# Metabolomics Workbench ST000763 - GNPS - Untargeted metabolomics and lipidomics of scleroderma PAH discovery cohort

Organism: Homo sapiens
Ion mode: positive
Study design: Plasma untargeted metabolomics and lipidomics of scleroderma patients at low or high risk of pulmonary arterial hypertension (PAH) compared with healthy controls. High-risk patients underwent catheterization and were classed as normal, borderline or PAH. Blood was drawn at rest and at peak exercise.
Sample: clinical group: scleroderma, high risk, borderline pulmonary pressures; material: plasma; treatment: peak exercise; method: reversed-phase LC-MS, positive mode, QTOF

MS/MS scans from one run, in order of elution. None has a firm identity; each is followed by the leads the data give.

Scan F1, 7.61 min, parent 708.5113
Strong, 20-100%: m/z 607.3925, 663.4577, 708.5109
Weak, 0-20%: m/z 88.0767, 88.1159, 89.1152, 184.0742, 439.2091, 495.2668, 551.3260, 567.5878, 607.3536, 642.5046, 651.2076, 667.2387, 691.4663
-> Losses from the precursor: C2H7N to 663.4577. Fragments with one fitting formula: 88.0767 C4H10NO+.

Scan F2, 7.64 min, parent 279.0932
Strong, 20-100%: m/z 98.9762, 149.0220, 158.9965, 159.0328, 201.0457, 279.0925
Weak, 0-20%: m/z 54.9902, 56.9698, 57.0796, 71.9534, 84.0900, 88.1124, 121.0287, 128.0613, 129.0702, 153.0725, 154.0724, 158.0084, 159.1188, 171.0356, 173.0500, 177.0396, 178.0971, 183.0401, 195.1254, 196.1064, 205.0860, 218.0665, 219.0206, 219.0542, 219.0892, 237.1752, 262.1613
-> The ion is C18H16OP+. Some main peaks are unassigned, so the spectrum may be mixed.

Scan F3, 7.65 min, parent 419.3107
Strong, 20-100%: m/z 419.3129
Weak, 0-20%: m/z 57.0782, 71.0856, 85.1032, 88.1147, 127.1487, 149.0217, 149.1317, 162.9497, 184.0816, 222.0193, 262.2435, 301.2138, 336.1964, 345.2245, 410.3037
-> Ion formula probably C24H44NaO4+. This scan alone may not settle the call.

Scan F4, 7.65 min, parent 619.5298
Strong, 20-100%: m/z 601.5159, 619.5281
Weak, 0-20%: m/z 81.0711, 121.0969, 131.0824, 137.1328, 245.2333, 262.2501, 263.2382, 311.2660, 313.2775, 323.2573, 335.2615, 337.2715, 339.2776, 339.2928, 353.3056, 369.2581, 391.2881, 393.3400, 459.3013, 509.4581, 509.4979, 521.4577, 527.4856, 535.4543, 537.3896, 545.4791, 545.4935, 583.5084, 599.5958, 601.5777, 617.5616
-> Ion formula probably C39H71O5+. This ion alone may not settle the call.

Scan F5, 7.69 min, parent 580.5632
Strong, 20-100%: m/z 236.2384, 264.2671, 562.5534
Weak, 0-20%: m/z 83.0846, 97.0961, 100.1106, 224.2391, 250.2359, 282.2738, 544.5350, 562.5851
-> Ion formula probably C37H74NO3+. This scan alone may not settle the call.

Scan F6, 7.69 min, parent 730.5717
Strong, 20-100%: m/z 339.2888 [C21H39O3+], 392.2917 [C20H43NO4P+], 730.5732 [precursor]
Weak, 0-20%: m/z 184.0714, 265.2507, 294.3112, 307.3004 [C21H39O+], 367.3239, 390.2788, 462.3014 [C23H45NO6P+], 466.3291, 589.5536 [C39H73O3+], 712.5637
-> Tentatively the lipid PE O-36:2 (C41H80NO7P, [M+H]+). Confidence 0.55.

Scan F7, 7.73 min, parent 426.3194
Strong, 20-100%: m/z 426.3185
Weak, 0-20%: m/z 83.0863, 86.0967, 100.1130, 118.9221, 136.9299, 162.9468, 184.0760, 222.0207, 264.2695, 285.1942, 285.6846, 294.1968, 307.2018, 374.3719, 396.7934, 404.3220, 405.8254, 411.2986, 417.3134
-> Fragments with one fitting formula: 100.1130 C6H14N+, 86.0967 C5H12N+, 83.0863 C6H11+.

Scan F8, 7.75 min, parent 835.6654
Strong, 20-100%: m/z 835.6635 [precursor]
Weak, 0-20%: m/z 652.5991, 776.5914 [C44H84NNaO6P+]
-> [M+Na]+ of SM 42:2;O2, C47H93N2O6P. Confidence 0.95.

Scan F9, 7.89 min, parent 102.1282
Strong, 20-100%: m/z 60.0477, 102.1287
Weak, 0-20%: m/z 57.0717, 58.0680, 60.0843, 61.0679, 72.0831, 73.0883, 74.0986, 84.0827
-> Ion formula probably C6H16N+. Some main peaks are unassigned, so the spectrum may be mixed.

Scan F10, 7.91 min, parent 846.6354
Strong, 20-100%: m/z 846.6339 [precursor]
Weak, 0-20%: m/z 184.0731, 641.5848, 661.6110, 663.5679, 666.6281, 684.6478, 759.5679, 787.5629 [C45H81NaO7P+], 788.6101, 788.6694, 835.6682
-> Likely formula C48H90NO7P ([M+Na]+, ion C48H90NNaO7P+). Class: Glycerophospholipids. Confidence 0.87.

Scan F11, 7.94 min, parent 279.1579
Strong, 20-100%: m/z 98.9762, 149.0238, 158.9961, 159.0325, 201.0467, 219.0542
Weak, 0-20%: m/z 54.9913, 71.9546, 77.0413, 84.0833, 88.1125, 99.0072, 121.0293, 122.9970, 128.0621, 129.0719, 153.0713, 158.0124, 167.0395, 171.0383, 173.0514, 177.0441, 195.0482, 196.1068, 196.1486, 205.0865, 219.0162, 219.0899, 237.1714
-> Probably not a sample metabolite as such: calcium adduct ion, CaC10H27N2O4+. Confidence 0.73.

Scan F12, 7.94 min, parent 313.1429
Strong, 20-100%: m/z 91.0546 [C7H7+], 149.0229 [C8H5O3+], 205.0860 [C12H13O3+], 313.1436 [precursor]
Weak, 0-20%: m/z 65.0407, 82.0688, 95.0840, 100.1152, 109.1032, 121.0272, 127.0893, 159.1212, 239.0719 [C15H11O3+], 295.2237
-> Likely Benzyl butyl phthalate, CCCCOC(=O)c1ccccc1C(=O)OCc1ccccc1 or a close isomer (C19H20O4, [M+H]+). Class: Benzene and substituted derivatives. Confidence 0.81.
Chance of each structure for C19H20O4 [M+H]+: Benzyl butyl phthalate, CCCCOC(=O)c1ccccc1C(=O)OCc1ccccc1 (45%); other (55%)

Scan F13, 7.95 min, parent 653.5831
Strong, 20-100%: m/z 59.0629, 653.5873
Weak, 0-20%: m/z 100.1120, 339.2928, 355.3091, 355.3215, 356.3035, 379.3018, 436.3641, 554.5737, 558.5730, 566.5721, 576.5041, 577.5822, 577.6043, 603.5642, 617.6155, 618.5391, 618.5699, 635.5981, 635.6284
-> Ion formula probably C39H77N2O5+. This scan alone may not settle the call.

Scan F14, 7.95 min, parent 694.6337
Strong, 20-100%: m/z 577.5757, 579.5356 [C37H71O4+], 694.6340 [precursor]
Weak, 0-20%: m/z 100.1122 [C6H14N+], 236.2374, 237.2388, 407.2560, 559.5629, 576.5732 [C38H74NO2+], 595.5855 [C42H75O+], 677.5120
-> Ion formula probably C43H84NO5+. Confidence 0.70.

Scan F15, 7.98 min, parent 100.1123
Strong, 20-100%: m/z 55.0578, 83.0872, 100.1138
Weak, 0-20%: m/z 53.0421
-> The ion is C6H14N+.

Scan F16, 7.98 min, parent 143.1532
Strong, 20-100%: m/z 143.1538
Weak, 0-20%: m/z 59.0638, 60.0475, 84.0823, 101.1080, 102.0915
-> Likely formula C8H18N2 ([M+H]+, ion C8H19N2+).
